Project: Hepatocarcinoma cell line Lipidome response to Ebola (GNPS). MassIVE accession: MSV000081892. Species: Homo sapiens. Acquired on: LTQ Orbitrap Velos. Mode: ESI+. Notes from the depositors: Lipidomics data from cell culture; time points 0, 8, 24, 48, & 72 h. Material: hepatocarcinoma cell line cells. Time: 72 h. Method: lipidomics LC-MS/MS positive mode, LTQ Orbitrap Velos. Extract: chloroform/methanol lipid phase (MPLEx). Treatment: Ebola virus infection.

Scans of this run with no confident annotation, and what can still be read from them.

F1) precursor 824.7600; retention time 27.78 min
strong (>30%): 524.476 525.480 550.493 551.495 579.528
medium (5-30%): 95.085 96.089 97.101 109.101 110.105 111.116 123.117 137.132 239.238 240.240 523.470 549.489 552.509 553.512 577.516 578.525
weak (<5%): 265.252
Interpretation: Best ion formula, uncertain: C51H100NO6+. What was isolated is the M+2 isotope of that ion.

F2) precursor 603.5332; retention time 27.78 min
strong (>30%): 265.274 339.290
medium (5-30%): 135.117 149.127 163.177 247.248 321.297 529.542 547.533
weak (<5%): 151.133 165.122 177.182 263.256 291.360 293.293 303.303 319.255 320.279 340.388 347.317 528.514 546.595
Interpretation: Best ion formula, uncertain: C39H71O4+.

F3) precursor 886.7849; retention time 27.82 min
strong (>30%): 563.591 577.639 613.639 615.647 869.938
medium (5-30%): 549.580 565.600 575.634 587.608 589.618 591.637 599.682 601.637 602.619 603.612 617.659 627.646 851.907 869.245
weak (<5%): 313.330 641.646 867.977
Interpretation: Best ion formula, uncertain: C56H104NO6+.

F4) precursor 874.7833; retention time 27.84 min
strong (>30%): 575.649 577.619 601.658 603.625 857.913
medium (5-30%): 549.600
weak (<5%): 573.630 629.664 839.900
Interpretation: Best ion formula, uncertain: C55H104NO6+.

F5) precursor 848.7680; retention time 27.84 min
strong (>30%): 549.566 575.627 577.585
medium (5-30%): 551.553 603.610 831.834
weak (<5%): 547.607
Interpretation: Best ion formula, uncertain: C53H102NO6+. A better scan would help confirm this.

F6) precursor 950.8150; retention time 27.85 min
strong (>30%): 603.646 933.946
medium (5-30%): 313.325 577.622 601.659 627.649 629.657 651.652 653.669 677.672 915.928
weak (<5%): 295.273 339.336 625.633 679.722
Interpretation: Ion formula C61H108NO6+; adduct and structure open. Class: Glycerolipids. A better scan would help confirm this.
Peaks: 603.646 C42H83O+

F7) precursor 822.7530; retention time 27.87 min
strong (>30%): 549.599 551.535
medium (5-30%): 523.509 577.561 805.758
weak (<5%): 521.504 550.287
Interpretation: Best ion formula, uncertain: C51H100NO6+.

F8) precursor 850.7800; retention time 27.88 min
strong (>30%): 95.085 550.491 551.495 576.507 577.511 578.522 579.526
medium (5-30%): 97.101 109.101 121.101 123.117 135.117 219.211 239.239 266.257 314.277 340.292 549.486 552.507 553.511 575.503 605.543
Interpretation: Best ion formula, uncertain: C53H102NO6+. What was isolated is the M+2 isotope of that ion.

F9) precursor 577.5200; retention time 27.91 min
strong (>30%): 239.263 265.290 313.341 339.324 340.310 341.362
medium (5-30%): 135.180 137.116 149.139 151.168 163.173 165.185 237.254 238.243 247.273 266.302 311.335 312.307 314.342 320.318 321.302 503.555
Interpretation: Ion formula C37H69O4+; adduct and structure open. A better scan would help confirm this.

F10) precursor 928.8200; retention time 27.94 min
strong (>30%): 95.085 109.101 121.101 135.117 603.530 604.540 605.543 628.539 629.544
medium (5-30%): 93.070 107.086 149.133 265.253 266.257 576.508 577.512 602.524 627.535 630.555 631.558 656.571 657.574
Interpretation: Best ion formula, uncertain: C59H108NO6+. What was isolated is the M+2 isotope of that ion.

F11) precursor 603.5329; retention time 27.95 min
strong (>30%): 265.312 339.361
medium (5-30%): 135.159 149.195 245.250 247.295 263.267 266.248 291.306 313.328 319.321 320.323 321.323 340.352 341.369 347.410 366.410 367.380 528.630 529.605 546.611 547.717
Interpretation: Ion formula C39H71O4+; adduct and structure open. A better scan would help confirm this.

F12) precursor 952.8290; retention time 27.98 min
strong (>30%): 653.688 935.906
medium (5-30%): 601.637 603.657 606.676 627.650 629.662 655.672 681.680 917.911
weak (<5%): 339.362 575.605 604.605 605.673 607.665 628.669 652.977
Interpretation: Best ion formula, uncertain: C61H110NO6+. A better scan would help confirm this. Much of the strong signal is not assigned to this ion.

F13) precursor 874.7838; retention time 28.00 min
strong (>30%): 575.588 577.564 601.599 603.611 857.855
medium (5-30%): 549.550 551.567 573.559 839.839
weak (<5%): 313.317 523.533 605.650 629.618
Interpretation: Best ion formula, uncertain: C55H104NO6+.

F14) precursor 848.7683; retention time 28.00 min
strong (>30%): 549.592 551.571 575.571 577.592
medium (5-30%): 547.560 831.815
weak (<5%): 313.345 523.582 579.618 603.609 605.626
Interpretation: Ion formula C53H102NO6+; adduct and structure open. A better scan would help confirm this.

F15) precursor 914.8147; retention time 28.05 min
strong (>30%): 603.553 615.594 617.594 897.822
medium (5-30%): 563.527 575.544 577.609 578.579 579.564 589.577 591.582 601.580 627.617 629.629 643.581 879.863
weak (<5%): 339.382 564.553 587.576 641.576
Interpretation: Best ion formula, uncertain: C58H108NO6+.

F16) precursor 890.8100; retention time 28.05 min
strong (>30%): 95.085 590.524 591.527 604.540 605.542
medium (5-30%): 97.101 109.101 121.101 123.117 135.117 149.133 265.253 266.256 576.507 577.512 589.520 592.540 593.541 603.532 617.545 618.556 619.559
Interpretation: Best ion formula, uncertain: C56H106NO6+. What was isolated is the M+2 isotope of that ion.

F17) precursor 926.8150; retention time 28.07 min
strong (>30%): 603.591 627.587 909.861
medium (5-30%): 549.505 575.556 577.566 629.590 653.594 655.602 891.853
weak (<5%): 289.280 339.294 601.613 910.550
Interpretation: Best ion formula, uncertain: C59H108NO6+.

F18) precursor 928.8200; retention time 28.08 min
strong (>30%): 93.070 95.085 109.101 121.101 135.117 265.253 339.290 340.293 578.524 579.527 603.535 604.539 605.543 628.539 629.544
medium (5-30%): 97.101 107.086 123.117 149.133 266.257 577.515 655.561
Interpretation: Best ion formula, uncertain: C59H108NO6+. What was isolated is the M+2 isotope of that ion.

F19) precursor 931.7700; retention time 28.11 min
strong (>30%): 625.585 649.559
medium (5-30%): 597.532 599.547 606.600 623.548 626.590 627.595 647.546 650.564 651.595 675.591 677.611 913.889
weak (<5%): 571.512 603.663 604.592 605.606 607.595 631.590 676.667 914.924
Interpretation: Likely formula C59H104O6 ([M+Na]+, ion C59H104NaO6+). Class: Glycerolipids. A better scan would help confirm this.
Peaks: 627.595 C39H79O5+ | 649.559 C44H73O3+ | 651.595 C41H79O5+ | 677.611 C43H81O5+

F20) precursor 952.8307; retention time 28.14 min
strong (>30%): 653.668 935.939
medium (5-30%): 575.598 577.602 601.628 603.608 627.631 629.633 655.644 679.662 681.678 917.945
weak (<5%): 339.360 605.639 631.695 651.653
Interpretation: Best ion formula, uncertain: C61H110NO6+.

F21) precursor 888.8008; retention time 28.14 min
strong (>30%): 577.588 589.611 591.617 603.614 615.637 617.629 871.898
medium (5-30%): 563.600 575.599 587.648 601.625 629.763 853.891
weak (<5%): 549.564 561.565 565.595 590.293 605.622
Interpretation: Best ion formula, uncertain: C56H106NO6+.

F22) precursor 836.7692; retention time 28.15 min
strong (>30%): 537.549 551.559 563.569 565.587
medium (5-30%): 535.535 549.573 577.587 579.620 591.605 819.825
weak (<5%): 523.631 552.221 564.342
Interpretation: Ion formula C52H102NO6+; adduct and structure open. A better scan would help confirm this.
